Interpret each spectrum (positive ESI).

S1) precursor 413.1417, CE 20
120.0641 58
136.0604 114 C4H10NO4+
162.0398 143 C5H8NO5+
268.1033 82
281.0985 999
282.1023 69
Call: Likely N6-Threonylcarbamoyladenosine, CC(O)C(NC(=O)Nc1ncnc2c1ncn2C1OC(CO)C(O)C1O)C(=O)O (C15H20N6O8, [M+H]+). Likely class: Purine nucleosides.
Possible structures for C15H20N6O8 [M+H]+ (probability): N6-Threonylcarbamoyladenosine, CC(O)C(NC(=O)Nc1ncnc2c1ncn2C1OC(CO)C(O)C1O)C(=O)O 72%; none of these 28%

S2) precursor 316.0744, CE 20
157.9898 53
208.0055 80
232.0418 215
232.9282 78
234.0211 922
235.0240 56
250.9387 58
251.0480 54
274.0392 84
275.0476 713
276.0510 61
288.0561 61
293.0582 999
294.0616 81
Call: Probably not a sample metabolite as such: iron adduct ion, FeC13H23NO2Cl+.

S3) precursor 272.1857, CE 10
60.0806 7 C3H10N+
85.0282 11 C4H5O2+
213.1121 49 C11H17O4+ (C3H9N lost)
230.8902 7
248.9005 34
266.9110 14
272.1856 999 precursor
Call: Likely formula C14H25NO4 ([M+H]+, ion C14H26NO4+). Likely class: Fatty Acyls.

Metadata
Source given for the study: Homo sapiens
Study: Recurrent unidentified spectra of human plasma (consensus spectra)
